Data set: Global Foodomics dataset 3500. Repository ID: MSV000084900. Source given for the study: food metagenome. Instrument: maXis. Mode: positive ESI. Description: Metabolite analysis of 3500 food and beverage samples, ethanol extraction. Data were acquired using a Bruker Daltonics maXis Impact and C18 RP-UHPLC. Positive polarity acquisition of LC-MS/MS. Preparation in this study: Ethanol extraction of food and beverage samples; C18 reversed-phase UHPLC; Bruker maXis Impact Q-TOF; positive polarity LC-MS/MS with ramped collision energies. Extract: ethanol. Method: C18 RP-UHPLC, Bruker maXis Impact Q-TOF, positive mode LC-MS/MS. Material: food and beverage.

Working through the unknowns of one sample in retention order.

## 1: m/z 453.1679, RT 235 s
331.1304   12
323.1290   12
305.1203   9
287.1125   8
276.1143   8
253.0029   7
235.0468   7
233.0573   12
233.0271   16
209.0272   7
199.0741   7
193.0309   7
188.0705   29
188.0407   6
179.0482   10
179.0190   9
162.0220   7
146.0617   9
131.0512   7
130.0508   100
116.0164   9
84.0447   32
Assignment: Low-mass fragments fit 130.0508 C5H8NO3+, 84.0447 C4H6NO+. Possible markers: 84.0447 (glutamate or glutamine fragment). No formula scored well. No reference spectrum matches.

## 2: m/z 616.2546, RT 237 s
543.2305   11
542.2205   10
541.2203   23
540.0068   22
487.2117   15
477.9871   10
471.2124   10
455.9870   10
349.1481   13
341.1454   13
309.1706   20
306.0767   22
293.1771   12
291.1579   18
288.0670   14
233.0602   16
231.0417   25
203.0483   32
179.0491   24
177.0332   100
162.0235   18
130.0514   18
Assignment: Losses from the precursor: C5H7NO3 to 487.2117. Low-mass fragments fit 130.0514 C5H8NO3+. No formula scored well. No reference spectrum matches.

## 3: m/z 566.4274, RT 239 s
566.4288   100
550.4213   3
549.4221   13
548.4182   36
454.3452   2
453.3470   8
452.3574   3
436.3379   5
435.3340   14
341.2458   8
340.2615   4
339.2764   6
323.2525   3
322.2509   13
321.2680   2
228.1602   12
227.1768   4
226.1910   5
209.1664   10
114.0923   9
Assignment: Ion C30H56N5O5+, likely [M+H]+ of C30H55N5O5; structure open. Confidence 0.85.
Ranked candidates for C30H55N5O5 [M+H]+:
  O=C1CCCCCNC(=O)CCCCCNC(=O)CCCCCNC(=O)CCCCCNC(=O)CCCCCN1, p=0.45
  none of these, p=0.55
Peak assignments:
  114.0923 = C6H12NO+
  209.1664 = C12H21N2O+
  226.1910 = C12H24N3O+
  227.1768 = C12H23N2O2+
  228.1602 = C12H22NO3+
  322.2509 = C18H32N3O2+
  339.2764 = C18H35N4O2+
  340.2615 = C18H34N3O3+
  341.2458 = C18H33N2O4+
  435.3340 = C24H43N4O3+ (C6H13NO2 lost)
  454.3452 = C28H44N3O2+ (C2H12N2O3 lost)
  548.4182 = C30H54N5O4+ (H2O lost)
  566.4288 = precursor

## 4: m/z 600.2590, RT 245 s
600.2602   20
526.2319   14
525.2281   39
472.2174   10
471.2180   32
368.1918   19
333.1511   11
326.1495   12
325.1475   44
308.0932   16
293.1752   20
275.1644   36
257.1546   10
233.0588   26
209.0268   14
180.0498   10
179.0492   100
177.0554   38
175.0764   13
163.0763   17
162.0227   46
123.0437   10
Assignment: Losses from the precursor: C2H5NO2 to 525.2281, C5H7NO3 to 471.2180. No formula scored well. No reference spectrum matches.

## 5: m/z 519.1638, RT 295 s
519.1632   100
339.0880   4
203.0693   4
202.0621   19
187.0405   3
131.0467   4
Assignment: Formula candidates: C27H28NaO9+ (score 0.49, explains 100%). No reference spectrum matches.

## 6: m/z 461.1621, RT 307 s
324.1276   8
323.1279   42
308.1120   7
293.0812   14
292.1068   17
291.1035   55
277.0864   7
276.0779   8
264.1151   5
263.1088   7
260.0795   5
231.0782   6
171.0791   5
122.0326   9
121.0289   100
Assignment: Ion C27H25O7+, likely [M+H]+ of C27H24O7; structure open. Confidence 0.82.
Peak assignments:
  121.0289 = C7H5O2+
  263.1088 = C18H15O2+ (C9H10O5 lost)
  277.0864 = C18H13O3+ (C9H12O4 lost)
  291.1035 = C19H15O3+ (C8H10O4 lost)
  293.0812 = C18H13O4+ (C9H12O3 lost)
  323.1279 = C20H19O4+ (C7H6O3 lost)

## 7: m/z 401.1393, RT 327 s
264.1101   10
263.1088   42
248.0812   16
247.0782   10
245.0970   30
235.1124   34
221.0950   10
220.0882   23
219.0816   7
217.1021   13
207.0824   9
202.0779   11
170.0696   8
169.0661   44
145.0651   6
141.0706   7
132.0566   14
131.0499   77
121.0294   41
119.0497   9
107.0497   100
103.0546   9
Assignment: Best ion formula, uncertain: C25H21O5+. Confidence 0.69.
Peak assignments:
  103.0546 = C8H7+
  107.0497 = C7H7O+
  119.0497 = C8H7O+
  121.0294 = C7H5O2+
  131.0499 = C9H7O+
  132.0566 = C9H8O+•
  141.0706 = C11H9+
  145.0651 = C10H9O+
  169.0661 = C12H9O+
  202.0779 = C16H10+•
  207.0824 = C15H11O+ (C10H10O4 lost)
  217.1021 = C17H13+ (C8H8O5 lost)
  219.0816 = C16H11O+ (C9H10O4 lost)
  220.0882 = C16H12O+•
  235.1124 = C17H15O+ (C8H6O4 lost)
  245.0970 = C18H13O+ (C7H8O4 lost)
  263.1088 = C18H15O2+ (C7H6O3 lost)

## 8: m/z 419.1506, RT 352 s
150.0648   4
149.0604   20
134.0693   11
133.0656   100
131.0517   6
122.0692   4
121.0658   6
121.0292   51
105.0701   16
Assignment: Low-mass fragments fit 121.0658 C8H9O+, 105.0701 C8H9+. No formula scored well. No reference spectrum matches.

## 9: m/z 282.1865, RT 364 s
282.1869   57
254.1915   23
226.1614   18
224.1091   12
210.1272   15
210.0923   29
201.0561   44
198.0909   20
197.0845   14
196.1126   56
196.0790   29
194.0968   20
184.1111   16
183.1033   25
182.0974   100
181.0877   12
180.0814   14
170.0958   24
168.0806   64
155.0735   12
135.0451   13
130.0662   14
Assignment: Ion C19H24NO+, likely [M+H]+ of C19H23NO; structure open. Confidence 0.84.
Peak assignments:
  130.0662 = C9H8N+ (C10H16O lost)
  155.0735 = C11H9N+•
  168.0806 = C12H10N+ (C7H14O lost)
  180.0814 = C13H10N+ (C6H14O lost)
  182.0974 = C13H12N+ (C6H12O lost)
  194.0968 = C14H12N+ (C5H12O lost)
  196.1126 = C14H14N+ (C5H10O lost)
  210.0923 = C14H12NO+ (C5H12 lost)
  224.1091 = C15H14NO+ (C4H10 lost)
  254.1915 = C18H24N+ (CO lost)
  282.1869 = precursor

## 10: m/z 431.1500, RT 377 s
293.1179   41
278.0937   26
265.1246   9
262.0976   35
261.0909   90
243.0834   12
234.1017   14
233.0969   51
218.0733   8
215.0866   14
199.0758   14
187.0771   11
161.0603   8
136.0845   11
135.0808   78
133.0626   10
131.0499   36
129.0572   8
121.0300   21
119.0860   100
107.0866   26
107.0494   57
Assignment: Ion C26H23O6+, likely [M+H]+ of C26H22O6; structure open. Confidence 0.76.
Peak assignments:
  107.0494 = C7H7O+
  107.0866 = C8H11+
  119.0860 = C9H11+
  131.0499 = C9H7O+
  135.0808 = C9H11O+
  161.0603 = C10H9O2+
  187.0771 = C12H11O2+
  199.0758 = C13H11O2+
  215.0866 = C17H11+
  233.0969 = C17H13O+ (C9H10O5 lost)
  261.0909 = C18H13O2+ (C8H10O4 lost)
  265.1246 = C18H17O2+ (C8H6O4 lost)
  278.0937 = C18H14O3+•
  293.1179 = C19H17O3+ (C7H6O3 lost)

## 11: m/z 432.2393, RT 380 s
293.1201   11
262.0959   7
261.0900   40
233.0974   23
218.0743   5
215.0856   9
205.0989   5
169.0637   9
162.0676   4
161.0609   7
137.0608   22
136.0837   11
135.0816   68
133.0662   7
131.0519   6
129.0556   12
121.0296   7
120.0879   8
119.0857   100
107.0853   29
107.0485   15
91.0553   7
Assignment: Low-mass fragments fit 135.0816 C9H11O+, 129.0556 C6H9O3+, 119.0857 C9H11+, 107.0853 C8H11+, 91.0553 C7H7+. No formula scored well. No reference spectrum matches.

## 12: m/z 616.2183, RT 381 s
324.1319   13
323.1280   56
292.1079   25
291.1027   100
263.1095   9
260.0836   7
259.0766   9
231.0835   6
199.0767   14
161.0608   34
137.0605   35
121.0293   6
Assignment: Likely Quiquesetinerviusin a, COc1cc(C2Oc3c(OC)cc(C=CCOC(=O)c4ccc(O)cc4)cc3C2COC(=O)c2ccc(O)cc2)ccc1O (C34H30O10, [M+NH4]+). Confidence 0.75.
Ranked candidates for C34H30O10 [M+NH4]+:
  Quiquesetinerviusin a, COc1cc(C2Oc3c(OC)cc(C=CCOC(=O)c4ccc(O)cc4)cc3C2COC(=O)c2ccc(O)cc2)ccc1O, p=0.75
  none of these, p=0.25
Peak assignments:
  121.0293 = C7H5O2+
  137.0605 = C8H9O2+
  161.0608 = C10H9O2+
  199.0767 = C13H11O2+
  259.0766 = C18H11O2+
  291.1027 = C19H15O3+
  323.1280 = C20H19O4+

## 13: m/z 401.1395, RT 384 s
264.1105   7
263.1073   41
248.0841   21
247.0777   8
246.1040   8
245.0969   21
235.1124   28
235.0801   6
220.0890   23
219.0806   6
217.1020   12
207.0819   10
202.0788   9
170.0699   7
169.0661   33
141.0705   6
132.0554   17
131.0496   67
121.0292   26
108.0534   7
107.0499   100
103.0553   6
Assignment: Best ion formula, uncertain: C25H21O5+. Confidence 0.69.
Peak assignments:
  103.0553 = C8H7+
  107.0499 = C7H7O+
  121.0292 = C7H5O2+
  131.0496 = C9H7O+
  141.0705 = C11H9+
  169.0661 = C12H9O+
  207.0819 = C15H11O+ (C10H10O4 lost)
  217.1020 = C17H13+ (C8H8O5 lost)
  219.0806 = C16H11O+ (C9H10O4 lost)
  220.0890 = C16H12O+•
  235.1124 = C17H15O+ (C8H6O4 lost)
  245.0969 = C18H13O+ (C7H8O4 lost)
  247.0777 = C17H11O2+ (C8H10O3 lost)
  248.0841 = C17H12O2+•
  263.1073 = C18H15O2+ (C7H6O3 lost)

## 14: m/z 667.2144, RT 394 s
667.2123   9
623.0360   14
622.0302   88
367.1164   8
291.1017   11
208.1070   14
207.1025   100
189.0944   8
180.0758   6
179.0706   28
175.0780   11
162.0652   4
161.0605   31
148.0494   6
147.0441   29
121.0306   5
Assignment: Ion C36H36NaO11+, likely [M+Na]+ of C36H36O11; structure open. Confidence 0.82.
Ranked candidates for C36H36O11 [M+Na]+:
  Quiquesetinerviusin c, CCOC(c1ccc(O)c(OC)c1)C(COC(=O)c1ccc(O)cc1)Oc1ccc(C=CCOC(=O)c2ccc(O)cc2)cc1OC, p=0.45
  none of these, p=0.55
Peak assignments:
  147.0441 = C9H7O2+
  161.0605 = C10H9O2+
  179.0706 = C10H11O3+
  207.1025 = C12H15O3+
  367.1164 = C19H20NaO6+
  667.2123 = precursor

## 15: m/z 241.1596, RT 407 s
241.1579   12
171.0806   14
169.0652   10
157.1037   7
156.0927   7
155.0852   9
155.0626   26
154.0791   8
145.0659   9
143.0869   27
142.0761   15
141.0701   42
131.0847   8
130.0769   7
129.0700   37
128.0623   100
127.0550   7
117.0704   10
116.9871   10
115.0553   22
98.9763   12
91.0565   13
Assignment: Formula candidates: C17H21O+ (score 0.93, explains 59%). If C17H21O+: main product ions: 171.0806 C12H11O+, 169.0652 C12H9O+, 145.0659 C10H9O+, 143.0869 C11H11+, 141.0701 C11H9+, 129.0700 C10H9+, 127.0550 C10H7+, 117.0704 C9H9+, 115.0553 C9H7+. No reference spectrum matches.

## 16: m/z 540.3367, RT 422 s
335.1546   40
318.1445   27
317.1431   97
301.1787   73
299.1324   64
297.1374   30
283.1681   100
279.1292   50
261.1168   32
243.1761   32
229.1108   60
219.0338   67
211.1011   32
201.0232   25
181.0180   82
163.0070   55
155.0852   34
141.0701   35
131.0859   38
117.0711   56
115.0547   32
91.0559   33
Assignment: Low-mass fragments fit 141.0701 C11H9+, 131.0859 C10H11+, 117.0711 C9H9+, 115.0547 C9H7+. No formula scored well. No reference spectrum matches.
